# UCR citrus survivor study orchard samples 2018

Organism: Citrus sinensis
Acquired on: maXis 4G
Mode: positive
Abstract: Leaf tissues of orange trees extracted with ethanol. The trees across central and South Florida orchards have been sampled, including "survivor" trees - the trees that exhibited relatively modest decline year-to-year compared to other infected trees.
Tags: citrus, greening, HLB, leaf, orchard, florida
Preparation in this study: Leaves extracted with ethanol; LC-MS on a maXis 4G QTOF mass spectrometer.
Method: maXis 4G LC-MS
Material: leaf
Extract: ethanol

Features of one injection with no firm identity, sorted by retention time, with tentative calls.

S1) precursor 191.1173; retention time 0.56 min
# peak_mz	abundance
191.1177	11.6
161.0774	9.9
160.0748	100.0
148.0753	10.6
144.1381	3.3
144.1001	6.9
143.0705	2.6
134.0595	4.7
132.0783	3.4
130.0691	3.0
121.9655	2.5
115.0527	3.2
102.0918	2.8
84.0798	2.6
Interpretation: Ion C11H15N2O+, likely [M+H]+ of C11H14N2O; structure open. Likely class: Indoles and derivatives. A better scan would help confirm this.
Possible structures for C11H14N2O [M+H]+ (probability): N-Methylserotonin, CNCCc1c[nH]c2ccc(O)cc12 0.22; Norpsilocin, CNCCc1c[nH]c2cccc(O)c12 0.18; alline, CN1CCC2(O)c3ccccc3NC12 0.08; none of these 0.52
Annotated peaks: 134.0595 = C8H8NO+ (loss of C3H7N); 148.0753 = C9H10NO+ (loss of C2H5N); 160.0748 = C10H10NO+ (loss of CH5N); 191.1177 = precursor

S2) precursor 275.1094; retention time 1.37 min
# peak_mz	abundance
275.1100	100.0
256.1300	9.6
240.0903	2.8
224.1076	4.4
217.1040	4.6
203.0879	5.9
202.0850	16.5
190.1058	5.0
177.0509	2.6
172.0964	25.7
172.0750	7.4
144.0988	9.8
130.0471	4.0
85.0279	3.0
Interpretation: Small ions: 172.0964 C8H14NO3+, 85.0279 C4H5O2+.

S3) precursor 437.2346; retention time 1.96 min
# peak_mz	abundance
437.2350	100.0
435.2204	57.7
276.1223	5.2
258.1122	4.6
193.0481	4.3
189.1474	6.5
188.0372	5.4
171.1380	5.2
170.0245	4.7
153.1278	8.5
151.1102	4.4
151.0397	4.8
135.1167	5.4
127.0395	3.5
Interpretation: Small ions: 171.1380 C10H19O2+, 135.1167 C10H15+.

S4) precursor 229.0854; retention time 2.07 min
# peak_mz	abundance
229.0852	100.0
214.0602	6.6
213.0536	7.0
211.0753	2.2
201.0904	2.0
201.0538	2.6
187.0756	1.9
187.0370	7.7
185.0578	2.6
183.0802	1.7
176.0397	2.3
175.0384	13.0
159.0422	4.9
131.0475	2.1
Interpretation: Ion C14H13O3+, likely [M+H]+ of C14H12O3; structure open. Likely class: Coumarins and derivatives. A better scan would help confirm this.
Annotated peaks: 175.0384 = C10H7O3+ (loss of C4H6); 183.0802 = C13H11O+ (loss of CH2O2); 201.0538 = C12H9O3+ (loss of C2H4); 201.0904 = C13H13O2+ (loss of CO); 211.0753 = C14H11O2+ (loss of H2O); 213.0536 = C13H9O3+ (loss of CH4); 229.0852 = precursor

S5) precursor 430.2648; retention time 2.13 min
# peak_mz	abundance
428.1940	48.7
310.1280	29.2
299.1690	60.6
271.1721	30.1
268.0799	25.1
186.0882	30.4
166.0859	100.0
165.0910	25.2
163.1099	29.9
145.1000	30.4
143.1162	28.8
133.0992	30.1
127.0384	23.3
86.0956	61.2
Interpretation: Ion C19H36N5O6+, likely [M+H]+ of C19H35N5O6; structure open. A better scan would help confirm this.
Annotated peaks: 86.0956 = C5H12N+; 127.0384 = C6H7O3+; 145.1000 = C11H13+; 163.1099 = C9H13N3+•; 165.0910 = C10H13O2+; 166.0859 = C9H12NO2+; 299.1690 = C13H23N4O4+

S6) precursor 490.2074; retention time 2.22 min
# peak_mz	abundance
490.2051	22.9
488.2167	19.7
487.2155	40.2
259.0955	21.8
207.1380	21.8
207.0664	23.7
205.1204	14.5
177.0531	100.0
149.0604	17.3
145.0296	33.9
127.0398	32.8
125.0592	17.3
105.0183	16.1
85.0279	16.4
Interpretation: Ion C25H32NO9+, likely [M+H]+ of C25H31NO9; structure open. A better scan would help confirm this.
Possible structures for C25H31NO9 [M+H]+ (probability): CNCCc1ccc(OC2OC(COC(=O)C=Cc3ccc(O)c(OC)c3)C(O)C(O)C2O)cc1 (in silico) 0.13; none of these 0.87
Annotated peaks: 85.0279 = C4H5O2+; 105.0183 = C3H5O4+; 125.0592 = C7H9O2+; 177.0531 = C10H9O3+; 205.1204 = C13H17O2+; 207.0664 = C14H9NO+•; 207.1380 = C13H19O2+; 259.0955 = C15H15O4+; 490.2051 = precursor

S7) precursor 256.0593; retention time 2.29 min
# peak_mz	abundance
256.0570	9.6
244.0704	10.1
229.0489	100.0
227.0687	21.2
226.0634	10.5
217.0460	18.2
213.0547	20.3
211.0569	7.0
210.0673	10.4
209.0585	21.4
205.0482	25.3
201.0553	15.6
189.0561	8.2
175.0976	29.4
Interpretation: Best ion formula, uncertain: C9H11ClN5O2+.

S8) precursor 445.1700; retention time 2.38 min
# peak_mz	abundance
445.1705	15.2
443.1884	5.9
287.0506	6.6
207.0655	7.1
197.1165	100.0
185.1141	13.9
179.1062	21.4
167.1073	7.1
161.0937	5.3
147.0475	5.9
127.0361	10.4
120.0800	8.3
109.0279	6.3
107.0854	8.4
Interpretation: Ion C20H29O11+, likely [M+H]+ of C20H28O11; structure open. A better scan would help confirm this.
Annotated peaks: 107.0854 = C8H11+; 109.0279 = C6H5O2+; 179.1062 = C11H15O2+; 197.1165 = C11H17O3+; 445.1705 = precursor

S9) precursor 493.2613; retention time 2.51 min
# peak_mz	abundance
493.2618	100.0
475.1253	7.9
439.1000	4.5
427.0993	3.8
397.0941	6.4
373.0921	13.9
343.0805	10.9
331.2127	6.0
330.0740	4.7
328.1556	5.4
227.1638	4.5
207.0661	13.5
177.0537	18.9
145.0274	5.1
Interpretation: Not annotated.

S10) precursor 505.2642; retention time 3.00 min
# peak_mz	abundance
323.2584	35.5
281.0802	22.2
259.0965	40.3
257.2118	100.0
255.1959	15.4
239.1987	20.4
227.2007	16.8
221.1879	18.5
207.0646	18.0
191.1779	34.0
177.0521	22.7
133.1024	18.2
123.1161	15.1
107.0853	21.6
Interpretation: Small ions: 123.1161 C9H15+, 107.0853 C8H11+.

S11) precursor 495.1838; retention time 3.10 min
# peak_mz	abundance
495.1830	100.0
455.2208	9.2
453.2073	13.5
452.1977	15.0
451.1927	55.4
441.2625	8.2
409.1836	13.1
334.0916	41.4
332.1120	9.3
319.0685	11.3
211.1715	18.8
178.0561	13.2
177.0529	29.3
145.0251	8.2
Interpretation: Best ion formula, uncertain: C22H32NaO11+. A better scan would help confirm this.

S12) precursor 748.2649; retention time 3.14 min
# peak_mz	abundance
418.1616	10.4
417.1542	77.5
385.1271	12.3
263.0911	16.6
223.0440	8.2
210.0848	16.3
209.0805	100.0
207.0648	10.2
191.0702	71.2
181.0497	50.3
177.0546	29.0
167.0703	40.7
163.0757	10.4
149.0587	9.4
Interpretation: Small ions: 167.0703 C9H11O3+.

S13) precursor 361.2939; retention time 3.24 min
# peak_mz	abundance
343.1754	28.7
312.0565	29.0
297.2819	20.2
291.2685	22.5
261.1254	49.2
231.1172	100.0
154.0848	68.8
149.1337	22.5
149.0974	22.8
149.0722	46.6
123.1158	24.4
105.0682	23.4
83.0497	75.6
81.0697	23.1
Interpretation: Small ions: 123.1158 C9H15+, 81.0697 C6H9+.

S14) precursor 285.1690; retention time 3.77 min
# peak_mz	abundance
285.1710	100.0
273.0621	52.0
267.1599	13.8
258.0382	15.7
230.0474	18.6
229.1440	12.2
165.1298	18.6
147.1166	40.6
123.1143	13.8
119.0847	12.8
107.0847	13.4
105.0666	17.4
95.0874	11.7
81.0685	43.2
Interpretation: Small ions: 147.1166 C11H15+, 119.0847 C9H11+, 107.0847 C8H11+.

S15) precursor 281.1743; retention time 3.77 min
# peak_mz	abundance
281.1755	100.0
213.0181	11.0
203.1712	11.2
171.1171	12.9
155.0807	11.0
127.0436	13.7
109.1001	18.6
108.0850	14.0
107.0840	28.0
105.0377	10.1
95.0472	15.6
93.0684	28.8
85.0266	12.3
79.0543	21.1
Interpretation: Small ions: 109.1001 C8H13+, 79.0543 C6H7+.

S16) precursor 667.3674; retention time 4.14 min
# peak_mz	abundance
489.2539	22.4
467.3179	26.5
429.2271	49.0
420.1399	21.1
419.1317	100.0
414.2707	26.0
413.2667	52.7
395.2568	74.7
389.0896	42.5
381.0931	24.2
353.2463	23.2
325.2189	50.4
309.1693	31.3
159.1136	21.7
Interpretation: Best ion formula, uncertain: C35H55O12+.
Annotated peaks: 309.1693 = C17H25O5+; 325.2189 = C15H33O7+; 353.2463 = C24H33O2+; 395.2568 = C26H35O3+; 413.2667 = C26H37O4+; 420.1399 = C21H24O9+•; 429.2271 = C25H33O6+; 467.3179 = C23H47O9+

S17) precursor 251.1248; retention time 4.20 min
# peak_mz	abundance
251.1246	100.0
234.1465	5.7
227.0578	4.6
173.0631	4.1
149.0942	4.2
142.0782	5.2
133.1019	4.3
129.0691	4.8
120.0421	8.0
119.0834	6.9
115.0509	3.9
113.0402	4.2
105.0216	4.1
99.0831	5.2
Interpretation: Neutral losses: C5H8O4 to 119.0834.

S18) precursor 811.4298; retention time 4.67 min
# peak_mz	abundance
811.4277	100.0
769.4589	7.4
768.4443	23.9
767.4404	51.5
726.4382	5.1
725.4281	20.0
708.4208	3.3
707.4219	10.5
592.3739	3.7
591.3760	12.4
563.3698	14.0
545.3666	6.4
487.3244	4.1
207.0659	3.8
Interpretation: Neutral losses: CO2 to 767.4404, C3H2O3 to 725.4281.

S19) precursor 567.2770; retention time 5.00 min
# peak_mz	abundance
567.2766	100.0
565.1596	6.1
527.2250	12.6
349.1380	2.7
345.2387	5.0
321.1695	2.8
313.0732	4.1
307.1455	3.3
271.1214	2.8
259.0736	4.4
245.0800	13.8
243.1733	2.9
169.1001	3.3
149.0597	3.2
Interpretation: Neutral losses: C12H20O10 to 243.1733. Small ions: 169.1001 C13H13+.

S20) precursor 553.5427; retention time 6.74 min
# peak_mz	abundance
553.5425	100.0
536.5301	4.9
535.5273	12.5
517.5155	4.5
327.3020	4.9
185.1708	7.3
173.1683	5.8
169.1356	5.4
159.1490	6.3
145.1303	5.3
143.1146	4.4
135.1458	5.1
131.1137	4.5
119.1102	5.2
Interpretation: Small ions: 159.1490 C8H19N2O+.

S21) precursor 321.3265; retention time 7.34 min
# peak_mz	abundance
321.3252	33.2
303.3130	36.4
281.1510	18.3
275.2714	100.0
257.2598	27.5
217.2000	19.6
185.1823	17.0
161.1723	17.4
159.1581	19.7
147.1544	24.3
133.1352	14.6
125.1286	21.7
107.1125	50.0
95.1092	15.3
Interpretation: Best ion formula, uncertain: C21H41N2+. Much of the strong signal is not assigned to this ion.

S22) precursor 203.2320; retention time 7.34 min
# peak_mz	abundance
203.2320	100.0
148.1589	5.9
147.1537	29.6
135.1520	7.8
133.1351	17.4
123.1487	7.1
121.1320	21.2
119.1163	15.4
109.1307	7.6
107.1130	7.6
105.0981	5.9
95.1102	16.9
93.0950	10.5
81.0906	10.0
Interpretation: No confident match or formula.

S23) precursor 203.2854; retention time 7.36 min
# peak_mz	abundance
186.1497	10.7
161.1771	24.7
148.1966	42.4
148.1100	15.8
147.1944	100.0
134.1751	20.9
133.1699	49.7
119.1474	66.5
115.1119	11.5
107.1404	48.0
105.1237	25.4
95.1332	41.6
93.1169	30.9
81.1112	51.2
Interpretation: Unknown.

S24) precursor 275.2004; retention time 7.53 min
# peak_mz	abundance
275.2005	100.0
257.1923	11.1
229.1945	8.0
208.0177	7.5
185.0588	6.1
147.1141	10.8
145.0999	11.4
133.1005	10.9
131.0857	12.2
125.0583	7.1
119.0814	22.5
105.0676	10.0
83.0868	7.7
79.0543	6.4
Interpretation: Composition C18H27O2+; not identified further. Possibly formed in the source.

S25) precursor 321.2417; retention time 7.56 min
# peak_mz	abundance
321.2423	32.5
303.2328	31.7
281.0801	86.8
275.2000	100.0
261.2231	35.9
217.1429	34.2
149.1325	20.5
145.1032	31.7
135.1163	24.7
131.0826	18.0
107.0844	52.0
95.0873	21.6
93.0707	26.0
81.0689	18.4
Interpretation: Composition C20H33O3+; not identified further.

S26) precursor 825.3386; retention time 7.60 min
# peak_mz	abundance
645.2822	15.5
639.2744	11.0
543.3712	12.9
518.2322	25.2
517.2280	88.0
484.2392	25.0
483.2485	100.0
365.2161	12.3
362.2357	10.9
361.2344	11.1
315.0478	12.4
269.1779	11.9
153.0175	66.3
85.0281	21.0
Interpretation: Small ions: 85.0281 C4H5O2+.

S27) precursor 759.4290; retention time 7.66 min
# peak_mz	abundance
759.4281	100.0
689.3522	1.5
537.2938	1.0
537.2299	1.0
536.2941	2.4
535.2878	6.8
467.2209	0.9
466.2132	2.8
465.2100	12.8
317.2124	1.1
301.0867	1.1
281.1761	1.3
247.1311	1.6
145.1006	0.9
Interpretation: Small ions: 145.1006 C11H13+.

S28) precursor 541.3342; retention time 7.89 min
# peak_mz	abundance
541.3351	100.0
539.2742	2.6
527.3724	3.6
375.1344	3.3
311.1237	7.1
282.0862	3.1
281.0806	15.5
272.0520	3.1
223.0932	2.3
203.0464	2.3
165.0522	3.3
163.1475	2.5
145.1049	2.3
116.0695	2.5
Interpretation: Small ions: 163.1475 C12H19+, 116.0695 C5H10NO2+.

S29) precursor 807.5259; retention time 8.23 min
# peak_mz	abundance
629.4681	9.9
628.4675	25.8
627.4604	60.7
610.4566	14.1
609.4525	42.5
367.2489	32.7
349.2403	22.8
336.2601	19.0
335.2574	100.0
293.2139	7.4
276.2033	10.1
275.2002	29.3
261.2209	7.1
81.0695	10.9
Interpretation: Neutral losses: C6H12O6 to 627.4604. Small ions: 81.0695 C6H9+.
